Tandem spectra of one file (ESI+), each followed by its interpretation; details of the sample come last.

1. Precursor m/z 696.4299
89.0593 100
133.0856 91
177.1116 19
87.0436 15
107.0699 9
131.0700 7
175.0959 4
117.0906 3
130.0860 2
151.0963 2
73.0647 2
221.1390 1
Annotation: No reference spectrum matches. Formula candidates: C37H62NO11+ 0.50. By mass alone: 133.0856 C6H13O3+, 131.0700 C6H11O3+, 107.0699 C4H11O3+, 89.0593 C4H9O2+, 87.0436 C4H7O2+. tR 264 s.

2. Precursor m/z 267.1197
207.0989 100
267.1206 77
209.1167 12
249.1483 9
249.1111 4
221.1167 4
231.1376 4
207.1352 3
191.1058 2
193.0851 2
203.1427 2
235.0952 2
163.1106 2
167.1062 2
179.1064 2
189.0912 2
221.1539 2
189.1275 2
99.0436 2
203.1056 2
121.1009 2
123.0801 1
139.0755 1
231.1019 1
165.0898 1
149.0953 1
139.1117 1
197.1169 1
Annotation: Ion formula probably C12H20NaO5+. This ion alone may not settle the call. tR 278 s.

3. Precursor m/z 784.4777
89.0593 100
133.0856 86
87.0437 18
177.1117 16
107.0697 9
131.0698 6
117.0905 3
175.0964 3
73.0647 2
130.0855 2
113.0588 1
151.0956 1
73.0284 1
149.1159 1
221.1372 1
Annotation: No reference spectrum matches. No confident formula. By mass alone: 133.0856 C6H13O3+, 131.0698 C6H11O3+, 107.0697 C4H11O3+, 89.0593 C4H9O2+, 87.0437 C4H7O2+. tR 279 s.

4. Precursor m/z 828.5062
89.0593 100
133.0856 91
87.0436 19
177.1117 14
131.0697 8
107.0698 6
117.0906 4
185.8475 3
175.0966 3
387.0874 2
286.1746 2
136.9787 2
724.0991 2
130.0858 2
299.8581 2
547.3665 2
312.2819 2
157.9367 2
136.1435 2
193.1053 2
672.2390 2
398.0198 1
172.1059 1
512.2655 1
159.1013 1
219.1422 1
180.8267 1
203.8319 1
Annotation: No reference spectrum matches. No confident formula. By mass alone: 133.0856 C6H13O3+, 131.0697 C6H11O3+, 107.0698 C4H11O3+, 89.0593 C4H9O2+, 87.0436 C4H7O2+. tR 285 s.

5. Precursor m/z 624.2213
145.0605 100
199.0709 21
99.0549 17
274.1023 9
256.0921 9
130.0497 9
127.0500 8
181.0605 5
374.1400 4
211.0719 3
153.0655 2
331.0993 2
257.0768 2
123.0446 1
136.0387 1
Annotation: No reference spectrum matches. Formula candidates: C22H39N3NaO16+ 0.10. By mass alone: 145.0605 C5H9N2O3+, 130.0497 C5H8NO3+, 127.0500 C5H7N2O2+, 99.0549 C4H7N2O+. tR 290 s.

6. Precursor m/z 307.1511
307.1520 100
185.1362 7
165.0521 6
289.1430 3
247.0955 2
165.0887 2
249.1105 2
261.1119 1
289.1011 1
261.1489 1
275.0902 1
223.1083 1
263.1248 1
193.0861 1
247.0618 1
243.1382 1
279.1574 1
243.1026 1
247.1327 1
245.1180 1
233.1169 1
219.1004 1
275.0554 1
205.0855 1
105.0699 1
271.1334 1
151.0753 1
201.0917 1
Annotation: Ion formula probably C15H24NaO5+. tR 291 s.

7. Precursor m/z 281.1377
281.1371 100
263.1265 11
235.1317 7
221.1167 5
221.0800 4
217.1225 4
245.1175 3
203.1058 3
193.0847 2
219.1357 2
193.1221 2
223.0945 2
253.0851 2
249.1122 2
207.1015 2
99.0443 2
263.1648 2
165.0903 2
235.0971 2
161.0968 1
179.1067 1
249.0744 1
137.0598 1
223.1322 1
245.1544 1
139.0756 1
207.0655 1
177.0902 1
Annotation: C15H21O5+; most likely C15H20O5 as [M+H]+. No structure assigned. tR 294 s.

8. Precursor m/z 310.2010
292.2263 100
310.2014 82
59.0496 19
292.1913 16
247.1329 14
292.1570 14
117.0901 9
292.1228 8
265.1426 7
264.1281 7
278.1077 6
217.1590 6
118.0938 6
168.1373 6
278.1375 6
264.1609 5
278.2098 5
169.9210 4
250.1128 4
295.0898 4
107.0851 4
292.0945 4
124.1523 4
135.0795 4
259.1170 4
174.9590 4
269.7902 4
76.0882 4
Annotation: C17H28NO4+; most likely C17H27NO4 as [M+H]+. No structure assigned. tR 296 s.

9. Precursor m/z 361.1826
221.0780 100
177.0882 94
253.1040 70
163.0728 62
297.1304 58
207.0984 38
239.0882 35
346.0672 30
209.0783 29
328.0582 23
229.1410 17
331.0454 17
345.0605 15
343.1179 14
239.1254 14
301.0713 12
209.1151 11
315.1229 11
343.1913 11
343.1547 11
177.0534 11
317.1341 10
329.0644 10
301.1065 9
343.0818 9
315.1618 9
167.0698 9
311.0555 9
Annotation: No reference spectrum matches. No confident formula. Neutral losses: C5H8O4 to 229.1410. tR 298 s.

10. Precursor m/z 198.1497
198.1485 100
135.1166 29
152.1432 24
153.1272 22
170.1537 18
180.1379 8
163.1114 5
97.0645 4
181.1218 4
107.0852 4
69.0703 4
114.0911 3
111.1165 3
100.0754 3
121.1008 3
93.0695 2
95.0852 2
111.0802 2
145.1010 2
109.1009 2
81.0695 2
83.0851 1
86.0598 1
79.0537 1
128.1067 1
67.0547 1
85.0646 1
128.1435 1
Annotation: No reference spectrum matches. No confident formula. Neutral losses: CO to 170.1537, H2O + NH3 to 163.1114, CH3NO to 153.1272, CH2O2 to 152.1432. By mass alone: 170.1537 C10H20NO+, 153.1272 C10H17O+, 152.1432 C10H18N+, 135.1166 C10H15+, 97.0645 C6H9O+. tR 300 s.

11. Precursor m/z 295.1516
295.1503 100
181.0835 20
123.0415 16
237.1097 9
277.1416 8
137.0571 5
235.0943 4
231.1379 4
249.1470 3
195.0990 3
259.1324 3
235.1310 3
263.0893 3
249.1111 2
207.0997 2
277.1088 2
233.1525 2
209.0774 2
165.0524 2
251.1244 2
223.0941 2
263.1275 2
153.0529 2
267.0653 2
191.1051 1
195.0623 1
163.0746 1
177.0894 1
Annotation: Ion formula probably C14H24NaO5+. This scan alone may not settle the call. tR 302 s.

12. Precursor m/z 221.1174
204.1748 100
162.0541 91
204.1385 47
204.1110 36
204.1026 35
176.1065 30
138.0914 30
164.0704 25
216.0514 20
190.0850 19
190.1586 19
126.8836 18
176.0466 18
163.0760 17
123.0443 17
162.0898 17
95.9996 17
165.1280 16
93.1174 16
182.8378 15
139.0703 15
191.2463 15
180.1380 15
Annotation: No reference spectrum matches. No confident formula. By mass alone: 123.0443 C7H7O2+. tR 303 s.

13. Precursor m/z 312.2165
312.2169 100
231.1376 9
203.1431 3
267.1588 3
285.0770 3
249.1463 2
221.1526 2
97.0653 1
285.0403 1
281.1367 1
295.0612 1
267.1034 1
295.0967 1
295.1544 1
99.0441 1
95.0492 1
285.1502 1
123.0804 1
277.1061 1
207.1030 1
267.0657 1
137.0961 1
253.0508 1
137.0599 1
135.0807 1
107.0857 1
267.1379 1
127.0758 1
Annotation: C17H30NO4+; most likely C17H26O4 as [M+NH4]+. No structure assigned. tR 311 s.

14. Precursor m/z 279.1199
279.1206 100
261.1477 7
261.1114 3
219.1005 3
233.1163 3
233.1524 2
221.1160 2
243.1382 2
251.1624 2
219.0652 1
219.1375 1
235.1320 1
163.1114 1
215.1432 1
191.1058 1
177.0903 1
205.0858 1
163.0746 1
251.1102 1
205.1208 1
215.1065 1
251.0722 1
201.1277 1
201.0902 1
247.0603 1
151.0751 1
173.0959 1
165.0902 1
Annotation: Composition C13H20NaO5+; not identified further. This ion alone may not settle the call. tR 317 s.

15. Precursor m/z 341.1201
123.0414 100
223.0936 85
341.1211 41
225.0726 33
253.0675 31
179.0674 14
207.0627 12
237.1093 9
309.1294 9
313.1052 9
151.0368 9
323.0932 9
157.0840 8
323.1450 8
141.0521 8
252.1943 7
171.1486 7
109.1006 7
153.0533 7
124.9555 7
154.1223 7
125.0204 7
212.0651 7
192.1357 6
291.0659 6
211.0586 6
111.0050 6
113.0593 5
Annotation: C14H22NaO8+; most likely C14H22O8 as [M+Na]+. No structure assigned. tR 318 s.

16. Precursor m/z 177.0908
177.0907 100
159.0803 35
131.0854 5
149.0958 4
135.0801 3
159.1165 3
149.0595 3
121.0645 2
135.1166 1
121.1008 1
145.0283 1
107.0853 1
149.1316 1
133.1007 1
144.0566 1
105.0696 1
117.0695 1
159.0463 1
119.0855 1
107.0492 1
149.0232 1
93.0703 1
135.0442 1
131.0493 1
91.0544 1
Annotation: C11H13O2+; most likely C11H12O2 as [M+H]+. No structure assigned. tR 332 s.

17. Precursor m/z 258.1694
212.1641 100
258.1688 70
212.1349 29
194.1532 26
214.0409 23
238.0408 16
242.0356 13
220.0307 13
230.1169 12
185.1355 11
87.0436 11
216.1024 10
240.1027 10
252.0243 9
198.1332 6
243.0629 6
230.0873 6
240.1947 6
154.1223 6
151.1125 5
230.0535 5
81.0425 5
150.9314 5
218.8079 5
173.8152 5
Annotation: Ion formula probably C13H24NO4+. tR 341 s.

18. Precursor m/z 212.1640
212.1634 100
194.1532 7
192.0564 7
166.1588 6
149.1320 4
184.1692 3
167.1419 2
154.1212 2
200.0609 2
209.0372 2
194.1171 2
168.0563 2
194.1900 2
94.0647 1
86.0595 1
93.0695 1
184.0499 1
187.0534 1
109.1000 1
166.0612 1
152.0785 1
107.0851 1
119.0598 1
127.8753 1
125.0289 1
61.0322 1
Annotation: Ion formula probably C12H22NO2+. tR 341 s.

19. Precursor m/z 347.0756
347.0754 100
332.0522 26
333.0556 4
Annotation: Ion formula probably C17H15O8+. Class: Flavonoids. tR 344 s.

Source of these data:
Source given for the study: environmental samples
Mass spectrometer: LTQ Orbitrap Elite
Preparation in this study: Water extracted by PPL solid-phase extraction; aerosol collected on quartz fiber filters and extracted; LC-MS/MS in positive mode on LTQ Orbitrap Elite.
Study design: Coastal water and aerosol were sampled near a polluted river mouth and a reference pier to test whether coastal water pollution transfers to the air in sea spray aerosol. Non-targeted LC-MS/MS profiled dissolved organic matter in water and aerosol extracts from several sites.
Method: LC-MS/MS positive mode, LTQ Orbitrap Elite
Material: aerosol
Latitude and longitude as deposited: 32.87 N, 117.25 W
Setting: coastal air
Dataset: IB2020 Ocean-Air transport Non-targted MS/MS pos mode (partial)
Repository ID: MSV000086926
